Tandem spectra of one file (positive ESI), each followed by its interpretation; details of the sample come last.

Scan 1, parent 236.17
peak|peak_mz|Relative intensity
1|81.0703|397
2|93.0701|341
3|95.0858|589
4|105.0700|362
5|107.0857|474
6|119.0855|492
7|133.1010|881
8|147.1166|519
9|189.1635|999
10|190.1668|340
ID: Not annotated. Observed at 225 s.

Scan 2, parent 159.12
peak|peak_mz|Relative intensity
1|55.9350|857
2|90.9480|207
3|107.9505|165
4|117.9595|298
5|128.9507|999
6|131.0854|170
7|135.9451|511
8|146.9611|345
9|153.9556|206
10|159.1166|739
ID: Unassigned. Observed at 226 s.

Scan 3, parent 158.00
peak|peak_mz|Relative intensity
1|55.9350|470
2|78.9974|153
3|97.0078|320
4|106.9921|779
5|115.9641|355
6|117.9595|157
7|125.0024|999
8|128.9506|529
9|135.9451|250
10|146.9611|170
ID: Likely inorganic or metal-containing ion. Estimated probability 0.80. Observed at 227 s.

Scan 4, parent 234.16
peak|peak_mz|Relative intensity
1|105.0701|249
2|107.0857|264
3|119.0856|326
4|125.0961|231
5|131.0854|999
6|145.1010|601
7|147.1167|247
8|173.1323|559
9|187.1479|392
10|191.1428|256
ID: By mass alone: 173.1323 C13H17+, 147.1167 C11H15+, 131.0854 C10H11+, 125.0961 C8H13O+, 119.0856 C9H11+, 107.0857 C8H11+, 105.0701 C8H9+. Observed at 229 s.

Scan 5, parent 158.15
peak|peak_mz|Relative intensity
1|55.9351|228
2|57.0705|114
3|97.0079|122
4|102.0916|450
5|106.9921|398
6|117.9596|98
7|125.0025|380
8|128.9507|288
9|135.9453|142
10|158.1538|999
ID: Unassigned. Observed at 233 s.

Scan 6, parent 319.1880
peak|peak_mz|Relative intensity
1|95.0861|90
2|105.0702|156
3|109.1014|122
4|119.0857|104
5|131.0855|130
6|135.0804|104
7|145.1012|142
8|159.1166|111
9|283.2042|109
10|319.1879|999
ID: By mass alone: 135.0804 C9H11O+, 119.0857 C9H11+, 109.1014 C8H13+, 105.0702 C8H9+, 95.0861 C7H11+. Observed at 238 s.

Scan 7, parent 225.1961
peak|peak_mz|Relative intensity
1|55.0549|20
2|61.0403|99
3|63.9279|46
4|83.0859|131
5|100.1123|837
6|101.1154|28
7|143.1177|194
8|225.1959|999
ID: By mass alone: 143.1177 C7H15N2O+, 100.1123 C6H14N+, 83.0859 C6H11+. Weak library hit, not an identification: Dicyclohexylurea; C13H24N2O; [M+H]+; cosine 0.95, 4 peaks. Observed at 239 s.

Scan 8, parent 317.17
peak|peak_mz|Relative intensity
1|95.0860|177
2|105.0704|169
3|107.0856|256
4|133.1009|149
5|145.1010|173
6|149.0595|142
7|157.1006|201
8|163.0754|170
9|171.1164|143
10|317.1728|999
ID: By mass alone: 107.0856 C8H11+, 105.0704 C8H9+, 95.0860 C7H11+. Observed at 246 s.

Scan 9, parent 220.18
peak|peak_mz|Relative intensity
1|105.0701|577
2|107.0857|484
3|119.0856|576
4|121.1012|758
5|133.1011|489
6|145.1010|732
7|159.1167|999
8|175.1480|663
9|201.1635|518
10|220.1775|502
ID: By mass alone: 119.0856 C9H11+, 107.0857 C8H11+, 105.0701 C8H9+. Observed at 247 s.

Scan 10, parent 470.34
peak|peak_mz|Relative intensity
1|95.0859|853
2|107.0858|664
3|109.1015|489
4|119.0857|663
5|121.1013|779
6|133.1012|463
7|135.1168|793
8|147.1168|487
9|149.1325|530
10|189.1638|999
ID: By mass alone: 149.1325 C11H17+, 147.1168 C11H15+, 135.1168 C10H15+, 119.0857 C9H11+, 109.1015 C8H13+, 107.0858 C8H11+, 95.0859 C7H11+. Observed at 248 s.

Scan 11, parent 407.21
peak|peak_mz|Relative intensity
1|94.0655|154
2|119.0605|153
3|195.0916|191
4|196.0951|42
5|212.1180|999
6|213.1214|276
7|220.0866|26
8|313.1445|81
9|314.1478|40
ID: By mass alone: 119.0605 C7H7N2+, 94.0655 C6H8N+. Observed at 249 s.

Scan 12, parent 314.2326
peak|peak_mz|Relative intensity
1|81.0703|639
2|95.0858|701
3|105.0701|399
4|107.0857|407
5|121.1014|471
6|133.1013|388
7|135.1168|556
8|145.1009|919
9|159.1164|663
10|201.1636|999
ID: By mass alone: 135.1168 C10H15+, 107.0857 C8H11+, 105.0701 C8H9+, 95.0858 C7H11+, 81.0703 C6H9+. Observed at 251 s.

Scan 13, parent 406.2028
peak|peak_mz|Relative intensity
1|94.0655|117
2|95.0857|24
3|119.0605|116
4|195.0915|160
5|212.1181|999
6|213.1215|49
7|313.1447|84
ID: By mass alone: 119.0605 C7H7N2+, 94.0655 C6H8N+. Observed at 252 s.

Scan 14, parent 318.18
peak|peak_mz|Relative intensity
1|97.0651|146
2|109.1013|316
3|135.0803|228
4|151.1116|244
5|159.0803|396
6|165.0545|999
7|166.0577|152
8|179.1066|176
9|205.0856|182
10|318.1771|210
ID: By mass alone: 151.1116 C10H15O+, 135.0803 C9H11O+, 109.1013 C8H13+, 97.0651 C6H9O+. Observed at 252 s.

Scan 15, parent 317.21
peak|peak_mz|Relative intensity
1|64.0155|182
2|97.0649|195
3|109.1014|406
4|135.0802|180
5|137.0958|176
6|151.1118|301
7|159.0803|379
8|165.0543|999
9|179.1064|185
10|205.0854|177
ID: By mass alone: 151.1118 C10H15O+, 137.0958 C9H13O+, 135.0802 C9H11O+, 109.1014 C8H13+, 97.0649 C6H9O+. Observed at 255 s.

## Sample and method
Species: Euphorbiaceae
MS platform: Q-Exactive Plus
Study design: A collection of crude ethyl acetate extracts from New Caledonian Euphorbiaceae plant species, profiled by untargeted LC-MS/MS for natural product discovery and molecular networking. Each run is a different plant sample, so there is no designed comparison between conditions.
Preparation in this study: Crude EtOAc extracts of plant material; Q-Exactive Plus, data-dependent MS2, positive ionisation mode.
Extract: ethyl acetate
Material: plant crude extract
Method: Q-Exactive Plus, ddMS2, positive mode
Setting: New Caledonia
Data set: New Caledonian Euphorbiaceae part1
Tags: euphorbiaceae, new-caledonia
